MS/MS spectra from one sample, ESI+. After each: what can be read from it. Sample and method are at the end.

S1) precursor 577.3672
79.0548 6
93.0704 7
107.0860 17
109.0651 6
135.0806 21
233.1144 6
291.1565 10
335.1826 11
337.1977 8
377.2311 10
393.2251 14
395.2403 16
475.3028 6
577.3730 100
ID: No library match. No formula scored well. Fragments with one fitting formula: 135.0806 C9H11O+, 109.0651 C7H9O+, 107.0860 C8H11+, 93.0704 C7H9+, 79.0548 C6H7+. Retention 640 s.

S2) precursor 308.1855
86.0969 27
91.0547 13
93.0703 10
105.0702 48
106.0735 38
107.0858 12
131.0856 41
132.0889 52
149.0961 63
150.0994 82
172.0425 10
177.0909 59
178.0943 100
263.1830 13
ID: Composition C17H26NO4+; not identified further. Some main peaks are unassigned, so the spectrum may be mixed. Retention 616 s.

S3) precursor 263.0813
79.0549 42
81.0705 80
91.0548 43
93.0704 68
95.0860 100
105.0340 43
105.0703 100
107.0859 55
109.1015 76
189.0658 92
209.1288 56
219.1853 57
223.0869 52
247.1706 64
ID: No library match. Formula candidates: C16H11N2O2+ (score 0.49, explains 66%). Fragments with one fitting formula: 109.1015 C8H13+, 107.0859 C8H11+, 105.0703 C8H9+, 95.0860 C7H11+, 93.0704 C7H9+, 91.0548 C7H7+, 81.0705 C6H9+, 79.0549 C6H7+. Often a marker: 91.0548 (benzyl or tropylium); isomers are possible. Retention 623 s.

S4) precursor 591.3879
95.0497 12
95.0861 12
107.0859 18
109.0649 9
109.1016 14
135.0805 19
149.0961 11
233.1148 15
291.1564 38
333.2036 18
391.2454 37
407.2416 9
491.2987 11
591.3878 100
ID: Best ion formula, uncertain: C34H55O8+. This ion alone may not settle the call. Estimated probability 0.77. Retention 669 s.
Peak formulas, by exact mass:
591.3878 precursor
149.0961 C10H13O+
135.0805 C9H11O+
109.1016 C8H13+
109.0649 C7H9O+
107.0859 C8H11+
95.0861 C7H11+
95.0497 C6H7O+

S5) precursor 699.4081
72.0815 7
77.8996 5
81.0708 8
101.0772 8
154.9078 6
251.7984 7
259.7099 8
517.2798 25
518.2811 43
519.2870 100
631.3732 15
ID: Composition C38H60NaO10+; not identified further. This scan alone may not settle the call. Some main peaks are unassigned, so the spectrum may be mixed. Retention 660 s.

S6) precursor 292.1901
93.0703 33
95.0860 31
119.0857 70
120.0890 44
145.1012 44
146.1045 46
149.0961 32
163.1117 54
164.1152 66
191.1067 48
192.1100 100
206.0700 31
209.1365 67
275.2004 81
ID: Ion C17H26NO3+, likely [M+H]+ of C17H25NO3; structure open. This scan alone may not settle the call. Estimated probability 0.79. Retention 636 s.
Peak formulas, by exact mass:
191.1067 C12H15O2+
163.1117 C11H15O+
149.0961 C10H13O+
145.1012 C11H13+
119.0857 C9H11+
95.0860 C7H11+
93.0703 C7H9+

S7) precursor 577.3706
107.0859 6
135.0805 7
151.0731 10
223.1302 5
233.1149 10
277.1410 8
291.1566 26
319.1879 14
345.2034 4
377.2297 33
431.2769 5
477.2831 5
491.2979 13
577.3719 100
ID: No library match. No formula scored well. Fragments with one fitting formula: 135.0805 C9H11O+, 107.0859 C8H11+. Retention 667 s.

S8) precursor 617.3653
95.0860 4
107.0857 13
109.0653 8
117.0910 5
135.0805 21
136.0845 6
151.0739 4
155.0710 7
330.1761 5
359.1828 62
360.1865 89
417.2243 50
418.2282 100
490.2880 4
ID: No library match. Formula candidates: C30H53N2O11+ (score 0.13, explains 94%). Fragments with one fitting formula: 155.0710 C8H11O3+, 135.0805 C9H11O+, 109.0653 C7H9O+, 107.0857 C8H11+. Retention 649 s.

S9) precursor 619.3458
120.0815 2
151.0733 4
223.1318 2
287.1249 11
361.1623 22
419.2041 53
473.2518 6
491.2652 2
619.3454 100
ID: Ion C32H52NaO10+, likely [M+Na]+ of C32H52O10; structure open. Estimated probability 0.89. Retention 602 s.
Peak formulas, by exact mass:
619.3454 precursor
491.2652 C27H39O8+
473.2518 C25H38NaO7+
419.2041 C21H32NaO7+
361.1623 C18H26NaO6+
287.1249 C15H20NaO4+
223.1318 C11H20NaO3+
151.0733 C7H12NaO2+

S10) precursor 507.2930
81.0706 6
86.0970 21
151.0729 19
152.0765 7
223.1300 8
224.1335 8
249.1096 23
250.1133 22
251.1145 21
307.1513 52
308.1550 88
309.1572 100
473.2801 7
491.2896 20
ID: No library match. No formula scored well. Fragments with one fitting formula: 86.0970 C5H12N+, 81.0706 C6H9+. Often a marker: 86.0970 (leucine or isoleucine immonium); isomers are possible. Retention 606 s.

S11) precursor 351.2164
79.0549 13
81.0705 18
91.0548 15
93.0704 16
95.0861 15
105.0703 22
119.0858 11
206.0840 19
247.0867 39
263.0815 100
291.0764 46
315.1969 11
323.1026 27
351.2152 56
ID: Ion C20H31O5+, likely [M+H]+ of C20H30O5; structure open. Retention 667 s.

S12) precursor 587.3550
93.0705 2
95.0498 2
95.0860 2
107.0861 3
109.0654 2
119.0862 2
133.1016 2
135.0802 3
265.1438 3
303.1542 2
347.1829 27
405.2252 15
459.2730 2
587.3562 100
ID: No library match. Formula candidates: C27H56O11P+ (score 0.40, explains 95%); C32H52NaO8+ (score 0.20, explains 95%). Fragments with one fitting formula: 133.1016 C10H13+, 119.0862 C9H11+, 109.0654 C7H9O+, 107.0861 C8H11+, 95.0860 C7H11+, 95.0498 C6H7O+, 93.0705 C7H9+. Retention 644 s.

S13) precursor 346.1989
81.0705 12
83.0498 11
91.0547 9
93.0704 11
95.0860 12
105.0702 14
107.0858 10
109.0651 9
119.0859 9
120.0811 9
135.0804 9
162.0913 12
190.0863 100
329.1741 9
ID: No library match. Formula candidates: C18H29NNaO4+ (score 0.17, explains 96%). Fragments with one fitting formula: 135.0804 C9H11O+, 120.0811 C8H10N+, 119.0859 C9H11+, 109.0651 C7H9O+, 107.0858 C8H11+, 105.0702 C8H9+, 95.0860 C7H11+, 93.0704 C7H9+, 91.0547 C7H7+, 83.0498 C5H7O+, 81.0705 C6H9+. Retention 605 s.

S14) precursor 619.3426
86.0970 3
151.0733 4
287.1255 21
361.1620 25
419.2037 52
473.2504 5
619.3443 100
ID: Ion C32H52NaO10+, likely [M+Na]+ of C32H52O10; structure open. Estimated probability 0.89. Retention 622 s.
Peak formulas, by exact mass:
619.3443 precursor
473.2504 C25H38NaO7+
419.2037 C21H32NaO7+
361.1620 C18H26NaO6+
287.1255 C15H20NaO4+
151.0733 C7H12NaO2+

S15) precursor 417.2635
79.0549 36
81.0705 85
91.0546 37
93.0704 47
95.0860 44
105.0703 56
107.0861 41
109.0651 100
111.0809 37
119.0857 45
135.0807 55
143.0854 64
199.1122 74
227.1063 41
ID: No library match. No formula scored well. Fragments with one fitting formula: 143.0854 C11H11+, 135.0807 C9H11O+, 119.0857 C9H11+, 111.0809 C7H11O+, 109.0651 C7H9O+, 107.0861 C8H11+, 105.0703 C8H9+, 95.0860 C7H11+, 93.0704 C7H9+, 91.0546 C7H7+, 81.0705 C6H9+, 79.0549 C6H7+. Often a marker: 91.0546 (benzyl or tropylium); isomers are possible. Retention 611 s.

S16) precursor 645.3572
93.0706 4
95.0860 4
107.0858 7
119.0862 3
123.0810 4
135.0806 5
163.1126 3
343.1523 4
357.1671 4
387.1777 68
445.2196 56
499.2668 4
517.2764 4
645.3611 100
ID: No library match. No formula scored well. Fragments with one fitting formula: 135.0806 C9H11O+, 123.0810 C8H11O+, 119.0862 C9H11+, 107.0858 C8H11+, 95.0860 C7H11+, 93.0706 C7H9+. Retention 623 s.

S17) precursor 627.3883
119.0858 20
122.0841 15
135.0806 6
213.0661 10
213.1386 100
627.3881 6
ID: Best ion formula, uncertain: C37H55O8+. This ion alone may not settle the call. Some main peaks are unassigned, so the spectrum may be mixed. Retention 670 s.

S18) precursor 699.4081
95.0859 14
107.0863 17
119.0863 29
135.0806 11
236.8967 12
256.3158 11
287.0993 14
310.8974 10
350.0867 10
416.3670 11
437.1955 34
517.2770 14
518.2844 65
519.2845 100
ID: Best ion formula, uncertain: C38H60NaO10+. Estimated probability 0.51. Retention 670 s.
Peak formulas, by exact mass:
518.2844 C27H43NaO8+•
517.2770 C27H42NaO8+
437.1955 C24H30NaO6+
416.3670 C28H48O2+•
135.0806 C9H11O+
119.0863 C9H11+
107.0863 C8H11+
95.0859 C7H11+

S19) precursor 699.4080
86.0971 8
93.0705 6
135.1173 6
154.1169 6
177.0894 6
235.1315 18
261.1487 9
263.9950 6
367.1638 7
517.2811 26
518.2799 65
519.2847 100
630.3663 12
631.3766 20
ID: Composition C38H60NaO10+; not identified further. This scan alone may not settle the call. Retention 658 s.

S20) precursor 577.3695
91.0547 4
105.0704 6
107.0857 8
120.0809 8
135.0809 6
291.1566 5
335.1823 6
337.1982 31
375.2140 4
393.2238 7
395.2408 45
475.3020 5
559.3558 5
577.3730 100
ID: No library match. Formula candidates: C28H53N2O10+ (score 0.79, explains 84%). Top candidate: [M+H]+ of C28H52N2O10. Under C28H53N2O10+: peaks explained: 475.3020 C23H43N2O8+, 395.2408 C17H35N2O8+, 393.2238 C17H33N2O8+, 375.2140 C17H31N2O7+, 337.1982 C14H29N2O7+, 335.1823 C14H27N2O7+, 135.0809 C9H11O+, 120.0809 C8H10N+, 107.0857 C8H11+, 105.0704 C8H9+, 91.0547 C7H7+. Retention 637 s.

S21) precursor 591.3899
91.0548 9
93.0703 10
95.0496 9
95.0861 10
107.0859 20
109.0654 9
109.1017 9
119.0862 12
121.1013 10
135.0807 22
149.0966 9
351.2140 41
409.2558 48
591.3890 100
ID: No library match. No formula scored well. Fragments with one fitting formula: 149.0966 C10H13O+, 135.0807 C9H11O+, 121.1013 C9H13+, 119.0862 C9H11+, 109.1017 C8H13+, 109.0654 C7H9O+, 107.0859 C8H11+, 95.0861 C7H11+, 95.0496 C6H7O+, 93.0703 C7H9+, 91.0548 C7H7+. Often a marker: 91.0548 (benzyl or tropylium); isomers are possible. Retention 653 s.

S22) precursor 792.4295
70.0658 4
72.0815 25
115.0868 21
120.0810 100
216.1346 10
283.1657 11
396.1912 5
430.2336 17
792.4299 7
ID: Best ion formula, uncertain: C41H58N7O9+. Estimated probability 0.79. Retention 618 s.
Peak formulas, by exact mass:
792.4299 precursor
430.2336 C23H32N3O5+
283.1657 C14H23N2O4+
216.1346 C9H18N3O3+
120.0810 C8H10N+
115.0868 C5H11N2O+
72.0815 C4H10N+
70.0658 C4H8N+

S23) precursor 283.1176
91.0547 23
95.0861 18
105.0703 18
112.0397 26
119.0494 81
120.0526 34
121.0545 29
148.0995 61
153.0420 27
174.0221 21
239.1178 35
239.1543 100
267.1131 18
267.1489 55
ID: Composition C14H19O6+; not identified further. This scan alone may not settle the call. Some main peaks are unassigned, so the spectrum may be mixed. Retention 618 s.

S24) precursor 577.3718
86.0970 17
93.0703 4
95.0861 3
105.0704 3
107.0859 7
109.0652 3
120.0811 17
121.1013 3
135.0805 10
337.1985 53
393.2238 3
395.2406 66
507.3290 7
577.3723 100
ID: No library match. No formula scored well. Fragments with one fitting formula: 135.0805 C9H11O+, 120.0811 C8H10N+, 107.0859 C8H11+, 93.0703 C7H9+, 86.0970 C5H12N+. Often a marker: 120.0811 (phenylalanine immonium), 86.0970 (leucine or isoleucine immonium); isomers are possible. Retention 632 s.

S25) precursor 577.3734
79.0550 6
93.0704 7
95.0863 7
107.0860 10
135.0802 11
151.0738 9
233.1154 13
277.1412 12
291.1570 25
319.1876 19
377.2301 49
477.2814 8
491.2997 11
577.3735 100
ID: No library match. No formula scored well. Fragments with one fitting formula: 135.0802 C9H11O+, 107.0860 C8H11+, 95.0863 C7H11+, 93.0704 C7H9+. Retention 648 s.

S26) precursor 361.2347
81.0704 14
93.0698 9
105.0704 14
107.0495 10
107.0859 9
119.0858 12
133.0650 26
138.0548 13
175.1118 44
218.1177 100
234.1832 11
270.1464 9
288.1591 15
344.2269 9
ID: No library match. No formula scored well. Fragments with one fitting formula: 138.0548 C7H8NO2+, 119.0858 C9H11+, 107.0859 C8H11+, 107.0495 C7H7O+, 105.0704 C8H9+, 93.0698 C7H9+, 81.0704 C6H9+. Retention 670 s.

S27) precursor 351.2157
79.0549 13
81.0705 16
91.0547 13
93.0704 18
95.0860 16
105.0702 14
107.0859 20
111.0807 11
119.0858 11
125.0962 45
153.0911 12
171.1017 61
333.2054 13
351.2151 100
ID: Ion C20H31O5+, likely [M+H]+ of C20H30O5; structure open. Estimated probability 0.75. Retention 635 s.
Peak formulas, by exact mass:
351.2151 precursor
333.2054 C20H29O4+
171.1017 C9H15O3+
153.0911 C9H13O2+
125.0962 C8H13O+
119.0858 C9H11+
111.0807 C7H11O+
107.0859 C8H11+
105.0702 C8H9+
95.0860 C7H11+
93.0704 C7H9+
91.0547 C7H7+
81.0705 C6H9+
79.0549 C6H7+

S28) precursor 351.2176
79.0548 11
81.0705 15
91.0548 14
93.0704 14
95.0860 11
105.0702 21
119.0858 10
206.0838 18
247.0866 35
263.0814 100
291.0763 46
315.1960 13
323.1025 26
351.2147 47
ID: Ion C20H31O5+, likely [M+H]+ of C20H30O5; structure open. Some main peaks are unassigned, so the spectrum may be mixed. Retention 667 s.

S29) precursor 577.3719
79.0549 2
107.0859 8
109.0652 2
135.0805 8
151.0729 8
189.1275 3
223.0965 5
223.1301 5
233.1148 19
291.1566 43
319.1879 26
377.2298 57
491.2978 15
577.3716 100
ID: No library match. No formula scored well. Fragments with one fitting formula: 135.0805 C9H11O+, 107.0859 C8H11+. Retention 651 s.

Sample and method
Mass spectrometer: Q Exactive
Run type: medium control
Medium: MYM
Extract: methanol
Title: Comparative genomics metabolomics analysis of Streptomyces species
Tags: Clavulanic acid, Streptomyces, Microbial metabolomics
